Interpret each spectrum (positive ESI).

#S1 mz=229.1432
moz:109.101 | i:100 | ann:C8H13+
moz:67.055 | i:54 | ann:C5H7+
moz:229.143 | i:51 | ann:precursor
moz:163.940 | i:49
moz:181.951 | i:25
moz:173.117 | i:24 | ann:C9H17O3+ loss of C3H4O
moz:155.107 | i:16 | ann:C9H15O2+ loss of C3H6O2
moz:128.951 | i:16
moz:70.065 | i:9
moz:81.070 | i:8 | ann:C6H9+
moz:186.955 | i:8
moz:119.085 | i:7 | ann:C9H11+
moz:57.034 | i:7 | ann:C3H5O+
moz:110.105 | i:6
moz:200.919 | i:6
moz:135.945 | i:6
moz:146.962 | i:6
moz:55.935 | i:5
Annotation: C12H21O4+; most likely C12H20O4 as [M+H]+. No structure assigned. (p = 0.87). RT 13 s.

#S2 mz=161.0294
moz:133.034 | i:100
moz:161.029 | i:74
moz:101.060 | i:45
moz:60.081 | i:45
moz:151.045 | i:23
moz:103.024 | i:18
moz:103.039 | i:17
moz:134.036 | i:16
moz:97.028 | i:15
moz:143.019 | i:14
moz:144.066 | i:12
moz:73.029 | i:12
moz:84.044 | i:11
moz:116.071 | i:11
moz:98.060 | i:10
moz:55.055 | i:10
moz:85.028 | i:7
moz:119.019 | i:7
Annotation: Losses from the precursor: H2O to 143.019, CO to 133.034. No confident formula. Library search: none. RT 16 s.

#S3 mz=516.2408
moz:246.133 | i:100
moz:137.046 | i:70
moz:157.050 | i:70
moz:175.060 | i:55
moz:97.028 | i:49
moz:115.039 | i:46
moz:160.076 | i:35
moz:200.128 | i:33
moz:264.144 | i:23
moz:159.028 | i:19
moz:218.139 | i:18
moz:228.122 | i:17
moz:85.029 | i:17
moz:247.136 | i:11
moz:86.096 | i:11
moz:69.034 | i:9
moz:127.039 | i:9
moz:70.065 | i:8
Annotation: Small ions: 137.046 C5H5N4O+, 127.039 C6H7O3+, 115.039 C5H7O3+, 97.028 C5H5O2+, 86.096 C5H12N+, 85.029 C4H5O2+, 70.065 C4H8N+, 69.034 C4H5O+. No confident formula. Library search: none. RT 29 s.

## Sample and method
Species: Mus musculus
Mass spectrometer: Q Exactive
Study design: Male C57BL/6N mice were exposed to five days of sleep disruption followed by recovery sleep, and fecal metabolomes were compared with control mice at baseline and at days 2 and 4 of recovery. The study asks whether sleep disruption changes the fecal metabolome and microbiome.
Method: C18 UHPLC, Q Exactive, positive mode
Strain: C57BL/6N
Material: feces
Dataset: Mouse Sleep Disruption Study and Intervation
Keywords: Sleep Disruption
MassIVE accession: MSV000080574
